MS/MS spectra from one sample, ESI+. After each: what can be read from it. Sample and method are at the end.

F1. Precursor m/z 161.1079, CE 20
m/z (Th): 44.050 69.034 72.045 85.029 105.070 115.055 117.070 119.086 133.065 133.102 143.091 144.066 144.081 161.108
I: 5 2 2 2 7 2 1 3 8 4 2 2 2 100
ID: Precursor loses NH3 to 144.081. C10H13N2+; most likely C10H12N2 as [M+H]+. No structure assigned.

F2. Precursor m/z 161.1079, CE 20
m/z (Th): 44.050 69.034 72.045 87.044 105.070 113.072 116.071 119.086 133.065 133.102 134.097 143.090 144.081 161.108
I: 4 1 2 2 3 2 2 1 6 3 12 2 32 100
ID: Precursor loses NH3 to 144.081, HCN to 134.097. C10H13N2+; most likely C10H12N2 as [M+H]+. No structure assigned. (p = 0.85).

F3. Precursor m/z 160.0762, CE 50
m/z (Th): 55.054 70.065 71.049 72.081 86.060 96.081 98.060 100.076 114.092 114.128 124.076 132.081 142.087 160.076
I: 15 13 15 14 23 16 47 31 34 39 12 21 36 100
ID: Precursor loses CO to 132.081. C10H10NO+; most likely C10H9NO as [M+H]+. No structure assigned.

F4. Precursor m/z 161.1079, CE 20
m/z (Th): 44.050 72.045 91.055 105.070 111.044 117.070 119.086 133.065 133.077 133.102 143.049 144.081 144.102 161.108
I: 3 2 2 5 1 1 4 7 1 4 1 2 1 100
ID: Precursor loses NH3 to 144.081, C2H4 to 133.077. C10H13N2+; most likely C10H12N2 as [M+H]+. No structure assigned.

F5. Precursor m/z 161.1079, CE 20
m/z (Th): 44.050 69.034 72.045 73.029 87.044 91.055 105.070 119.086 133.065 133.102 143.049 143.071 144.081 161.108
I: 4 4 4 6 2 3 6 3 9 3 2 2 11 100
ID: Precursor loses NH3 to 144.081. C10H13N2+; most likely C10H12N2 as [M+H]+. No structure assigned.

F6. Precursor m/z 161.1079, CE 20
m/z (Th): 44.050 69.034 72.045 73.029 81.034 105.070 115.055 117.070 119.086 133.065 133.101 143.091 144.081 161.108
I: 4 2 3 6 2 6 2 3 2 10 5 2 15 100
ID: Precursor loses NH3 to 144.081. C10H13N2+; most likely C10H12N2 as [M+H]+. No structure assigned.

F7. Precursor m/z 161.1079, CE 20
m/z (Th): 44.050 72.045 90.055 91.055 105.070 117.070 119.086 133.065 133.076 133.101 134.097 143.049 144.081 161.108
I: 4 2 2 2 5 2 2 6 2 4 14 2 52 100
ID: Precursor loses NH3 to 144.081, HCN to 134.097. C10H13N2+; most likely C10H12N2 as [M+H]+. No structure assigned. (p = 0.84).

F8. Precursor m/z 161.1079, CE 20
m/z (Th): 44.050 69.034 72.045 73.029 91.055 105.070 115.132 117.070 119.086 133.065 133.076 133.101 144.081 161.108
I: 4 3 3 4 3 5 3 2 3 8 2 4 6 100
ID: Precursor loses NH3 to 144.081, C2H4 to 133.076. C10H13N2+; most likely C10H12N2 as [M+H]+. No structure assigned.

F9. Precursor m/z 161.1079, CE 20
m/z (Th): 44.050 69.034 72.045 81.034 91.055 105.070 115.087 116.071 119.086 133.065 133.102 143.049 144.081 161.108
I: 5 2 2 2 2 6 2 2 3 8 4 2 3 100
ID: Precursor loses NH3 to 144.081. C10H13N2+; most likely C10H12N2 as [M+H]+. No structure assigned.

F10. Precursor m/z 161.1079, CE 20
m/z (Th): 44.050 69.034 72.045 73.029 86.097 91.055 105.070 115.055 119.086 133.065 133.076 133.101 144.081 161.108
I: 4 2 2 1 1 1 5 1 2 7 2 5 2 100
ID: Precursor loses NH3 to 144.081, C2H4 to 133.076. C10H13N2+; most likely C10H12N2 as [M+H]+. No structure assigned.

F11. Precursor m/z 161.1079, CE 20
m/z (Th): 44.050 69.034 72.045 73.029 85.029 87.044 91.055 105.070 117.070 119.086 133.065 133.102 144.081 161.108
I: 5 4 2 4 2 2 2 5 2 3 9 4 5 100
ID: Precursor loses NH3 to 144.081. C10H13N2+; most likely C10H12N2 as [M+H]+. No structure assigned.

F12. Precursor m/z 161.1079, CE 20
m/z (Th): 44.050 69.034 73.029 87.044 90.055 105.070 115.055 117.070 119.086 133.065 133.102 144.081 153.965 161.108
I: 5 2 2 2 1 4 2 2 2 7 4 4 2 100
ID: Precursor loses NH3 to 144.081. C10H13N2+; most likely C10H12N2 as [M+H]+. No structure assigned.

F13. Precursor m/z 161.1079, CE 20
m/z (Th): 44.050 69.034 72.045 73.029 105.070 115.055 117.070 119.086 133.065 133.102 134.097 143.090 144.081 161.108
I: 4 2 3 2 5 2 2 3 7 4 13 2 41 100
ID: Precursor loses NH3 to 144.081, HCN to 134.097. C10H13N2+; most likely C10H12N2 as [M+H]+. No structure assigned. (p = 0.84).

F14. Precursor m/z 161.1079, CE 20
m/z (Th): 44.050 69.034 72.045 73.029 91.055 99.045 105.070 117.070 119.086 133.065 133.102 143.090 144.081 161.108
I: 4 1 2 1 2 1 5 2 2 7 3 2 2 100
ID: Precursor loses NH3 to 144.081. C10H13N2+; most likely C10H12N2 as [M+H]+. No structure assigned.

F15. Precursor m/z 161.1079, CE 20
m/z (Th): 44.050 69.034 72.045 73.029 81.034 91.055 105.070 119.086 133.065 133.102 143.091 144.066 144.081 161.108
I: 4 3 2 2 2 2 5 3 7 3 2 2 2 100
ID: Precursor loses NH3 to 144.081. C10H13N2+; most likely C10H12N2 as [M+H]+. No structure assigned.

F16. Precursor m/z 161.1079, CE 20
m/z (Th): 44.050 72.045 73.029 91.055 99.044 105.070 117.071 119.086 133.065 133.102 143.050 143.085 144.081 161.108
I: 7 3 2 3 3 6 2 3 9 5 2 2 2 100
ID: Precursor loses NH3 to 144.081. C10H13N2+; most likely C10H12N2 as [M+H]+. No structure assigned.

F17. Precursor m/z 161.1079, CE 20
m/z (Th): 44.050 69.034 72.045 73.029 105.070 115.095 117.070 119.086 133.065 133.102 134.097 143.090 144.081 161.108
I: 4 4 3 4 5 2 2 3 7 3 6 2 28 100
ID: Precursor loses NH3 to 144.081, HCN to 134.097. C10H13N2+; most likely C10H12N2 as [M+H]+. No structure assigned. (p = 0.84).

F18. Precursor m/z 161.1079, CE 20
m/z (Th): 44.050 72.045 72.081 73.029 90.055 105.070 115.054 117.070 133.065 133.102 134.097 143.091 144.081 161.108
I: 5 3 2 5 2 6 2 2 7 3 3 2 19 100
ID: Precursor loses NH3 to 144.081, HCN to 134.097. C10H13N2+; most likely C10H12N2 as [M+H]+. No structure assigned. (p = 0.89).
Structure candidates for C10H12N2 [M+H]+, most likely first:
  Tryptamine, NCCc1c[nH]c2ccccc12: 0.09
  tolazoline, c1ccc(CC2=NCCN2)cc1: 0.03
  not listed: 0.88

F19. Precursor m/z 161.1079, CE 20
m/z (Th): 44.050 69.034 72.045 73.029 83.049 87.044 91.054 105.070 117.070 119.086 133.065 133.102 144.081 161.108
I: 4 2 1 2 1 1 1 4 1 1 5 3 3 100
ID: Precursor loses NH3 to 144.081. C10H13N2+; most likely C10H12N2 as [M+H]+. No structure assigned.

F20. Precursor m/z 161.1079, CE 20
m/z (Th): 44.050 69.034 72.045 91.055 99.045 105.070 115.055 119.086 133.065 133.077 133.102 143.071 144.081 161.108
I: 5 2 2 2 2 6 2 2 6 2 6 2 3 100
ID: Precursor loses NH3 to 144.081, C2H4 to 133.077. C10H13N2+; most likely C10H12N2 as [M+H]+. No structure assigned.

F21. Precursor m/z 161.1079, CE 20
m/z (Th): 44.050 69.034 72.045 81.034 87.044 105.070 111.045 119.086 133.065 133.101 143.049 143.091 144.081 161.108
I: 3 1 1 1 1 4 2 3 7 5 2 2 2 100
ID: Precursor loses NH3 to 144.081. C10H13N2+; most likely C10H12N2 as [M+H]+. No structure assigned.

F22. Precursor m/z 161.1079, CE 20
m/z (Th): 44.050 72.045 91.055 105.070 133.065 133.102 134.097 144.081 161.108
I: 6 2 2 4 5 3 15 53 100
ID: Precursor loses NH3 to 144.081, HCN to 134.097. C10H13N2+; most likely C10H12N2 as [M+H]+. No structure assigned. (p = 0.85).

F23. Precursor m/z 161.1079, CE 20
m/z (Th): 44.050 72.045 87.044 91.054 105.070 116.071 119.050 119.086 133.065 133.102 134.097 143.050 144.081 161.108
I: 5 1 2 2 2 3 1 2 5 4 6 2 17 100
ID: Precursor loses NH3 to 144.081, HCN to 134.097. C10H13N2+; most likely C10H12N2 as [M+H]+. No structure assigned. (p = 0.80).

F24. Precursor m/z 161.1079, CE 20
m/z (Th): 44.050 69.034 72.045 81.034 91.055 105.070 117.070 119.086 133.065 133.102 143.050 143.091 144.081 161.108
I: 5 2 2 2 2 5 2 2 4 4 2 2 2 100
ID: Precursor loses NH3 to 144.081. C10H13N2+; most likely C10H12N2 as [M+H]+. No structure assigned.

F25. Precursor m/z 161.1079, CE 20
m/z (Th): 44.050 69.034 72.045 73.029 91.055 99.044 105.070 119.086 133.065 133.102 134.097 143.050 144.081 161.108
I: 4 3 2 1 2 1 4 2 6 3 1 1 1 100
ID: Precursor loses NH3 to 144.081, HCN to 134.097. C10H13N2+; most likely C10H12N2 as [M+H]+. No structure assigned.

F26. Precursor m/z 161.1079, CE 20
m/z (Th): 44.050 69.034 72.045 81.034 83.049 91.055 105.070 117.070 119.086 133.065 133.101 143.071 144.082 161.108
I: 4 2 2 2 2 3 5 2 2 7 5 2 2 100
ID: Precursor loses NH3 to 144.082. C10H13N2+; most likely C10H12N2 as [M+H]+. No structure assigned.

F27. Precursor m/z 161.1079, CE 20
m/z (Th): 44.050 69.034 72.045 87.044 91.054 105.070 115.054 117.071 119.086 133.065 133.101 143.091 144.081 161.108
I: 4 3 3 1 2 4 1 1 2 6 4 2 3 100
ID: Precursor loses NH3 to 144.081. C10H13N2+; most likely C10H12N2 as [M+H]+. No structure assigned.

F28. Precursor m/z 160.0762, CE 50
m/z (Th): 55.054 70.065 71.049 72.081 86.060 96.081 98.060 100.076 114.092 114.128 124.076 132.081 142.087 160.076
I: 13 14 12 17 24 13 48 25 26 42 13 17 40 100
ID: Precursor loses CO to 132.081. C10H10NO+; most likely C10H9NO as [M+H]+. No structure assigned.

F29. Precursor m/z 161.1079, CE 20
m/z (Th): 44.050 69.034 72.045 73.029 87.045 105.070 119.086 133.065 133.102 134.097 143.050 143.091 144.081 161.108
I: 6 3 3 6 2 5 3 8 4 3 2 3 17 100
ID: Precursor loses NH3 to 144.081, HCN to 134.097. C10H13N2+; most likely C10H12N2 as [M+H]+. No structure assigned. (p = 0.71).

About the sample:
Mass spectrometer: Thermo Orbitrap Exploris 480
Sample metadata: clinical group: ME/CFS patient; extract: 50% methanol, C18 solid phase extraction; material: feces; condition: MECFS; sample source: Fecal sample; chromatography: Reversed phase; CORTECS UPLC T3 (50 x 2.1mm, 1.6um)
Title: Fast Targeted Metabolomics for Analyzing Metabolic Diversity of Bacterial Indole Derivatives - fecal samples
